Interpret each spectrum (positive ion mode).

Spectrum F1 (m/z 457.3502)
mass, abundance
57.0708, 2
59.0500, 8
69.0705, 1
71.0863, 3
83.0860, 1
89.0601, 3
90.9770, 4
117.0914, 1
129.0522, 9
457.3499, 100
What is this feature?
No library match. No formula scored well. By mass alone: 117.0914 C6H13O2+, 89.0601 C4H9O2+, 83.0860 C6H11+, 69.0705 C5H9+. Eluted at 45.1 min.

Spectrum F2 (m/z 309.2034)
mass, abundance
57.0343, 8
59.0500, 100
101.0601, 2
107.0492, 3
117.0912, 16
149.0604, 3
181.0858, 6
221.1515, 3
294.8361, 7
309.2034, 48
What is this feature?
Tentatively 2,2,4-Trimethyl-1,3-pentadienol diisobutyrate, CC(C)C(=O)OCC(C)(C)C(OC(=O)C(C)C)C(C)C or a related isomer (C16H30O4, [M+Na]+). (p = 0.61). Eluted at 45.1 min.
Possible structures for C16H30O4 [M+Na]+ (probability): 2,2,4-Trimethyl-1,3-pentadienol diisobutyrate, CC(C)C(=O)OCC(C)(C)C(OC(=O)C(C)C)C(C)C, p=0.30; none of these, p=0.70
Peak formulas, by exact mass: 57.0343 C3H5O+; 59.0500 C3H7O+; 117.0912 C6H13O2+; 309.2034 C16H30NaO4+ (precursor)

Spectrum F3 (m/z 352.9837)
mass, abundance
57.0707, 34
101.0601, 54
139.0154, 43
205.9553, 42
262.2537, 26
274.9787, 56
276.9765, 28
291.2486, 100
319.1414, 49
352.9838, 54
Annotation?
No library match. No formula scored well. By mass alone: 101.0601 C5H9O2+. Eluted at 45.1 min.

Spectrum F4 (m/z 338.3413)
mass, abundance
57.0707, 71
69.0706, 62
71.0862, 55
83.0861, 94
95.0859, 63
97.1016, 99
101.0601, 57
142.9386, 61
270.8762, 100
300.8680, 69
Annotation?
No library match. No formula scored well. By mass alone: 101.0601 C5H9O2+, 97.1016 C7H13+, 95.0859 C7H11+, 83.0861 C6H11+, 71.0862 C5H11+, 69.0706 C5H9+. Eluted at 45.1 min.

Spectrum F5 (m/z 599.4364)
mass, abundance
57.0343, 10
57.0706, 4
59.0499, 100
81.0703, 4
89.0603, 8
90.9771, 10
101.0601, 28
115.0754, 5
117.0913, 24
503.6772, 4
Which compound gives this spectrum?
Tentatively CC(O)COC(C)COC(C)COC(C)COC(C)COCC(C)OCC(C)OCC(C)OCC(C)OCC(C)O or a related isomer (C30H62O11, [M+H]+). Class: Organooxygen compounds. (p = 0.52). Eluted at 45.1 min.
Possible structures for C30H62O11 [M+H]+ (probability): PPG (10), CC(O)COC(C)COC(C)COC(C)COC(C)COC(C)COC(C)COC(C)COC(C)COC(C)CO, p=0.30; CC(O)COC(C)COC(C)COC(C)COC(C)COCC(C)OCC(C)OCC(C)OCC(C)OCC(C)O, p=0.13; none of these, p=0.57
Peak formulas, by exact mass: 57.0343 C3H5O+; 59.0499 C3H7O+; 81.0703 C6H9+; 89.0603 C4H9O2+; 101.0601 C5H9O2+; 115.0754 C6H11O2+; 117.0913 C6H13O2+

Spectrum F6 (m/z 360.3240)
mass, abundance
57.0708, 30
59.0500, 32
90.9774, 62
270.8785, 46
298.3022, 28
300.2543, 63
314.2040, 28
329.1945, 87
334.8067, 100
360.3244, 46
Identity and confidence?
The ion is C22H43NNaO+. This ion alone may not settle the call. Eluted at 45.2 min.

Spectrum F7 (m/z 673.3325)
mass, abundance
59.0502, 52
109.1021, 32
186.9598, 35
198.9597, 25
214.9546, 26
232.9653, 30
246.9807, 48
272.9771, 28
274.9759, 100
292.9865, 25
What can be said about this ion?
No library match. No formula scored well. Eluted at 45.2 min.

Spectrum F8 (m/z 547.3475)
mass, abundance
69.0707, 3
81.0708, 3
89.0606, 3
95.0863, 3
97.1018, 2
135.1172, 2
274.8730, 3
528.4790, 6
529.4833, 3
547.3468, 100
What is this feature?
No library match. No formula scored well. By mass alone: 135.1172 C10H15+, 97.1018 C7H13+, 95.0863 C7H11+. Eluted at 45.2 min.

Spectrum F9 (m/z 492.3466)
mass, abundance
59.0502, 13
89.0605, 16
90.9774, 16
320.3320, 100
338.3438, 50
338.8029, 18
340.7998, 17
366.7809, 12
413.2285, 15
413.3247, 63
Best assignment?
Probably LPE O-20:2, C25H50NO6P, as [M+H]+. (p = 0.82). Eluted at 45.2 min.
Peak formulas, by exact mass: 59.0502 C3H7O+; 320.3320 C22H42N+; 338.3438 C22H44NO+

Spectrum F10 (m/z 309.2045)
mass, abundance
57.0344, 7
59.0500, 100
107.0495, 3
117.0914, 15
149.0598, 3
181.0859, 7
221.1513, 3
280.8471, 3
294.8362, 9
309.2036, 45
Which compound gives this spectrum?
Tentatively 2,2,4-Trimethyl-1,3-pentadienol diisobutyrate, CC(C)C(=O)OCC(C)(C)C(OC(=O)C(C)C)C(C)C or a related isomer (C16H30O4, [M+Na]+). (p = 0.61). Eluted at 45.2 min.
Possible structures for C16H30O4 [M+Na]+ (probability): 2,2,4-Trimethyl-1,3-pentadienol diisobutyrate, CC(C)C(=O)OCC(C)(C)C(OC(=O)C(C)C)C(C)C, p=0.30; none of these, p=0.70
Peak formulas, by exact mass: 57.0344 C3H5O+; 59.0500 C3H7O+; 117.0914 C6H13O2+; 309.2036 C16H30NaO4+ (precursor)

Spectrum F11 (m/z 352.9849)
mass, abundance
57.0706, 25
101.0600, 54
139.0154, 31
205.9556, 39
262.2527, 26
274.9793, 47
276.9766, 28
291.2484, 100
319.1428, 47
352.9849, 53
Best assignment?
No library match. No formula scored well. By mass alone: 101.0600 C5H9O2+. Eluted at 45.2 min.

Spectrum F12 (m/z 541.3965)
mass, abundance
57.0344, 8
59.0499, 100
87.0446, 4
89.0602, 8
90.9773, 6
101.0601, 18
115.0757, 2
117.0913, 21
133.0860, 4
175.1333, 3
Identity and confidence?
Tentatively PPG (9), CC(O)COC(C)COC(C)COC(C)COC(C)COC(C)COC(C)COC(C)COC(C)CO (C27H56O10, [M+H]+). Class: Organooxygen compounds. (p = 0.62). Eluted at 45.2 min.
Possible structures for C27H56O10 [M+H]+ (probability): PPG (9), CC(O)COC(C)COC(C)COC(C)COC(C)COC(C)COC(C)COC(C)COC(C)CO, p=0.62; none of these, p=0.38
Peak formulas, by exact mass: 57.0344 C3H5O+; 59.0499 C3H7O+; 89.0602 C4H9O2+; 101.0601 C5H9O2+; 117.0913 C6H13O2+

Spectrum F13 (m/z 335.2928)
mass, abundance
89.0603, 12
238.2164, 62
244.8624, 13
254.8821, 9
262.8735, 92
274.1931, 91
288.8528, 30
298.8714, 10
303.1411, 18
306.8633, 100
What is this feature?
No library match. No formula scored well. By mass alone: 89.0603 C4H9O2+. Eluted at 45.2 min.

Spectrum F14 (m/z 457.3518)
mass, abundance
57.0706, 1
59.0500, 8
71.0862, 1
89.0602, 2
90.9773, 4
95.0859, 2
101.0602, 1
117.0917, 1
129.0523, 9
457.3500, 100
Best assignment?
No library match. No formula scored well. By mass alone: 117.0917 C6H13O2+, 101.0602 C5H9O2+, 95.0859 C7H11+, 89.0602 C4H9O2+, 71.0862 C5H11+. Eluted at 45.2 min.

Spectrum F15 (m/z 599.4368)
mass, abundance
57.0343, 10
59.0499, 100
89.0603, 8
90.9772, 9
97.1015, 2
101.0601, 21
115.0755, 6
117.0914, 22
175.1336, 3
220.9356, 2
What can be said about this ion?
Tentatively CC(O)COC(C)COC(C)COC(C)COC(C)COCC(C)OCC(C)OCC(C)OCC(C)OCC(C)O or a related isomer (C30H62O11, [M+H]+). Class: Organooxygen compounds. (p = 0.52). Eluted at 45.2 min.
Possible structures for C30H62O11 [M+H]+ (probability): PPG (10), CC(O)COC(C)COC(C)COC(C)COC(C)COC(C)COC(C)COC(C)COC(C)COC(C)CO, p=0.30; CC(O)COC(C)COC(C)COC(C)COC(C)COCC(C)OCC(C)OCC(C)OCC(C)OCC(C)O, p=0.13; none of these, p=0.57
Peak formulas, by exact mass: 57.0343 C3H5O+; 59.0499 C3H7O+; 89.0603 C4H9O2+; 101.0601 C5H9O2+; 115.0755 C6H11O2+; 117.0914 C6H13O2+

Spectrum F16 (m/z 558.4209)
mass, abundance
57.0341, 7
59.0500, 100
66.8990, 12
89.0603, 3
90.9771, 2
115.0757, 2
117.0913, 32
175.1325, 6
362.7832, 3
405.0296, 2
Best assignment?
Tentatively PPG (9), CC(O)COC(C)COC(C)COC(C)COC(C)COC(C)COC(C)COC(C)COC(C)CO (C27H56O10, [M+NH4]+). (p = 0.58). Eluted at 45.2 min.
Possible structures for C27H56O10 [M+NH4]+ (probability): PPG (9), CC(O)COC(C)COC(C)COC(C)COC(C)COC(C)COC(C)COC(C)COC(C)CO, p=0.58; none of these, p=0.42
Peak formulas, by exact mass: 57.0341 C3H5O+; 59.0500 C3H7O+; 117.0913 C6H13O2+; 175.1325 C9H19O3+

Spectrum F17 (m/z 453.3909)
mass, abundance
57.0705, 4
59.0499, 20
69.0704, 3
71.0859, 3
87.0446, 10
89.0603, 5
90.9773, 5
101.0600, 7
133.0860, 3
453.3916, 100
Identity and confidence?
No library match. No formula scored well. By mass alone: 133.0860 C6H13O3+, 101.0600 C5H9O2+, 89.0603 C4H9O2+, 87.0446 C4H7O2+, 71.0859 C5H11+, 69.0704 C5H9+, 57.0705 C4H9+. Eluted at 45.2 min.

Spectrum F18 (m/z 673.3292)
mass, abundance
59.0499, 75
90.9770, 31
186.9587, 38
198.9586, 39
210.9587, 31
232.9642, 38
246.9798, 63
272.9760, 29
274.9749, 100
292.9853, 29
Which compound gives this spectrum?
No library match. No formula scored well. Eluted at 45.3 min.

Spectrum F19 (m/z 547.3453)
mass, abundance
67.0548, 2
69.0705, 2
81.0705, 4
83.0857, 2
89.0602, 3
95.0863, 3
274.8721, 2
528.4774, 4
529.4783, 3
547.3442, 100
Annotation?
C26H52NaO10+; most likely C26H52O10 as [M+Na]+. No structure assigned. This ion alone may not settle the call. (p = 0.81). Eluted at 45.3 min.
Peak formulas, by exact mass: 67.0548 C5H7+; 69.0705 C5H9+; 81.0705 C6H9+; 83.0857 C6H11+; 89.0602 C4H9O2+; 95.0863 C7H11+; 547.3442 C26H52NaO10+ (precursor)

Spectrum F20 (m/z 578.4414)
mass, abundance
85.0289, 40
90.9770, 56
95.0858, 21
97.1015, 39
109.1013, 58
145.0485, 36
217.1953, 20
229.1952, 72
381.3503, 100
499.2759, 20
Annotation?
C34H60NO6+; most likely C34H56O6 as [M+NH4]+. No structure assigned. Class: Steroids and steroid derivatives. (p = 0.92). Eluted at 45.3 min.
Peak formulas, by exact mass: 85.0289 C4H5O2+; 95.0858 C7H11+; 97.1015 C7H13+; 109.1013 C8H13+; 217.1953 C16H25+; 229.1952 C17H25+

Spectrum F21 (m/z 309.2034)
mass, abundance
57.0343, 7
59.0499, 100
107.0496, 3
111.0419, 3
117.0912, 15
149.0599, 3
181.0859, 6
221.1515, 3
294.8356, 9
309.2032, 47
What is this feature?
Tentatively 2,2,4-Trimethyl-1,3-pentadienol diisobutyrate, CC(C)C(=O)OCC(C)(C)C(OC(=O)C(C)C)C(C)C or a related isomer (C16H30O4, [M+Na]+). (p = 0.61). Eluted at 45.3 min.
Possible structures for C16H30O4 [M+Na]+ (probability): 2,2,4-Trimethyl-1,3-pentadienol diisobutyrate, CC(C)C(=O)OCC(C)(C)C(OC(=O)C(C)C)C(C)C, p=0.30; none of these, p=0.70
Peak formulas, by exact mass: 57.0343 C3H5O+; 59.0499 C3H7O+; 117.0912 C6H13O2+; 309.2032 C16H30NaO4+ (precursor)

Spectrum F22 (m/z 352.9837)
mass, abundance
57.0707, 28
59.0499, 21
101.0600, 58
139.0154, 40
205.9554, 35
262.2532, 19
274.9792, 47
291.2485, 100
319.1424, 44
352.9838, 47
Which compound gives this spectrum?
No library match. No formula scored well. By mass alone: 101.0600 C5H9O2+. Eluted at 45.3 min.

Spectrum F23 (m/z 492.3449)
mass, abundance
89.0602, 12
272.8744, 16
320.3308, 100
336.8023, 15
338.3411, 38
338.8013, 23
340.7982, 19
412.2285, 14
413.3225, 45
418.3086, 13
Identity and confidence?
The ion is C25H51NO6P+. A better scan would help confirm this. Eluted at 45.3 min.

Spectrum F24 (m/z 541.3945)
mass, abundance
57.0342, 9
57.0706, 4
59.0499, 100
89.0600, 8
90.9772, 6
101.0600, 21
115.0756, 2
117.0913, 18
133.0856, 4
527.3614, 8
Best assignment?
Tentatively PPG (9), CC(O)COC(C)COC(C)COC(C)COC(C)COC(C)COC(C)COC(C)COC(C)CO (C27H56O10, [M+H]+). Class: Organooxygen compounds. (p = 0.63). Eluted at 45.3 min.
Possible structures for C27H56O10 [M+H]+ (probability): PPG (9), CC(O)COC(C)COC(C)COC(C)COC(C)COC(C)COC(C)COC(C)COC(C)CO, p=0.63; none of these, p=0.37
Peak formulas, by exact mass: 57.0342 C3H5O+; 59.0499 C3H7O+; 89.0600 C4H9O2+; 101.0600 C5H9O2+; 117.0913 C6H13O2+; 133.0856 C6H13O3+

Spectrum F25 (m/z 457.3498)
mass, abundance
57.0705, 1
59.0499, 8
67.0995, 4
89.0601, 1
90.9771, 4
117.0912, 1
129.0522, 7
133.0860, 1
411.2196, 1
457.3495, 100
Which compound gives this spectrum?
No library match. No formula scored well. By mass alone: 133.0860 C6H13O3+, 117.0912 C6H13O2+, 89.0601 C4H9O2+, 57.0705 C4H9+. Eluted at 45.3 min.

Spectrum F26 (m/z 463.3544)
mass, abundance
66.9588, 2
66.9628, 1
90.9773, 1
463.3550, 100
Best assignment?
Tentative composition C30H48NaO2+. Eluted at 45.3 min.

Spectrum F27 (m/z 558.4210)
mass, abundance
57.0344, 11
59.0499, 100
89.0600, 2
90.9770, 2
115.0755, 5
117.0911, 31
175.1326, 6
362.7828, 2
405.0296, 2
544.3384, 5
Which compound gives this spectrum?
Tentatively PPG (9), CC(O)COC(C)COC(C)COC(C)COC(C)COC(C)COC(C)COC(C)COC(C)CO (C27H56O10, [M+NH4]+). Class: Organooxygen compounds. (p = 0.58). Eluted at 45.3 min.
Possible structures for C27H56O10 [M+NH4]+ (probability): PPG (9), CC(O)COC(C)COC(C)COC(C)COC(C)COC(C)COC(C)COC(C)COC(C)CO, p=0.58; none of these, p=0.42
Peak formulas, by exact mass: 57.0344 C3H5O+; 59.0499 C3H7O+; 115.0755 C6H11O2+; 117.0911 C6H13O2+; 175.1326 C9H19O3+

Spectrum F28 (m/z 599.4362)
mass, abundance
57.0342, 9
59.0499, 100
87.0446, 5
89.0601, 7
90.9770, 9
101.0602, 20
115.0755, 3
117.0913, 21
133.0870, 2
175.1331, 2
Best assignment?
Tentatively CC(O)COC(C)COC(C)COC(C)COC(C)COCC(C)OCC(C)OCC(C)OCC(C)OCC(C)O or a related isomer (C30H62O11, [M+H]+). Class: Organooxygen compounds. (p = 0.52). Eluted at 45.4 min.
Possible structures for C30H62O11 [M+H]+ (probability): PPG (10), CC(O)COC(C)COC(C)COC(C)COC(C)COC(C)COC(C)COC(C)COC(C)COC(C)CO, p=0.30; CC(O)COC(C)COC(C)COC(C)COC(C)COCC(C)OCC(C)OCC(C)OCC(C)OCC(C)O, p=0.13; none of these, p=0.57
Peak formulas, by exact mass: 57.0342 C3H5O+; 59.0499 C3H7O+; 87.0446 C4H7O2+; 89.0601 C4H9O2+; 101.0602 C5H9O2+; 117.0913 C6H13O2+

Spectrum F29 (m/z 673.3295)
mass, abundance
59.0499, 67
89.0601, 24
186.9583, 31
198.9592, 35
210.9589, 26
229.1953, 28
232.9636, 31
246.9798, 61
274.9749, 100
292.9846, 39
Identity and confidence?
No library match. No formula scored well. By mass alone: 89.0601 C4H9O2+. Eluted at 45.4 min.

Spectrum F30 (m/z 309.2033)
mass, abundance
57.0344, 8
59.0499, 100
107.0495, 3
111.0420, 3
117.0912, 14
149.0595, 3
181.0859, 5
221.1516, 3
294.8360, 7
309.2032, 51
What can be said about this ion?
Tentatively 2,2,4-Trimethyl-1,3-pentadienol diisobutyrate, CC(C)C(=O)OCC(C)(C)C(OC(=O)C(C)C)C(C)C or a related isomer (C16H30O4, [M+Na]+). (p = 0.61). Eluted at 45.4 min.
Possible structures for C16H30O4 [M+Na]+ (probability): 2,2,4-Trimethyl-1,3-pentadienol diisobutyrate, CC(C)C(=O)OCC(C)(C)C(OC(=O)C(C)C)C(C)C, p=0.30; none of these, p=0.70
Peak formulas, by exact mass: 57.0344 C3H5O+; 59.0499 C3H7O+; 117.0912 C6H13O2+; 309.2032 C16H30NaO4+ (precursor)

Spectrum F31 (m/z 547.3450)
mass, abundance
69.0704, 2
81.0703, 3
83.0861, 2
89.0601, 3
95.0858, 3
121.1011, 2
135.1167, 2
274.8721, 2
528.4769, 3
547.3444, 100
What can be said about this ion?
C26H52NaO10+; most likely C26H52O10 as [M+Na]+. No structure assigned. This ion alone may not settle the call. (p = 0.83). Eluted at 45.4 min.
Peak formulas, by exact mass: 69.0704 C5H9+; 81.0703 C6H9+; 83.0861 C6H11+; 89.0601 C4H9O2+; 95.0858 C7H11+; 121.1011 C9H13+; 135.1167 C10H15+; 547.3444 C26H52NaO10+ (precursor)

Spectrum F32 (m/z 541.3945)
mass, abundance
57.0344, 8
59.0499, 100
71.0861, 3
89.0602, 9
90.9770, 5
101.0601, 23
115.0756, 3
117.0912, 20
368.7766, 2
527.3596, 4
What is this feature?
Tentatively PPG (9), CC(O)COC(C)COC(C)COC(C)COC(C)COC(C)COC(C)COC(C)COC(C)CO (C27H56O10, [M+H]+). (p = 0.63). Eluted at 45.4 min.
Possible structures for C27H56O10 [M+H]+ (probability): PPG (9), CC(O)COC(C)COC(C)COC(C)COC(C)COC(C)COC(C)COC(C)COC(C)CO, p=0.63; none of these, p=0.37
Peak formulas, by exact mass: 57.0344 C3H5O+; 59.0499 C3H7O+; 89.0602 C4H9O2+; 101.0601 C5H9O2+; 117.0912 C6H13O2+

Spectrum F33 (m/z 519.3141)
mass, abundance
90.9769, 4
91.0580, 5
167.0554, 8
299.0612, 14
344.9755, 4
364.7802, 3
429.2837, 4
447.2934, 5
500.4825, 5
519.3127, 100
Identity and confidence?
Likely siloxane background ion. (p = 0.95). Eluted at 45.4 min.

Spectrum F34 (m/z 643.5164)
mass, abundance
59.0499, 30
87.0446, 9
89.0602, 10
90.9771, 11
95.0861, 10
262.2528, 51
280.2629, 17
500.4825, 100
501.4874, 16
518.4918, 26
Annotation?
The ion is C36H72N2O5P+. Eluted at 45.4 min.

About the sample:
Species: Bathymodiolus brooksi
Mass spectrometer: Q Exactive
Preparation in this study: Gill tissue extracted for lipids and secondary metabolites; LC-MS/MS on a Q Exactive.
Sample metadata: material: gill tissue
Project: Bathymodiolus comp
Keywords: metabolomics
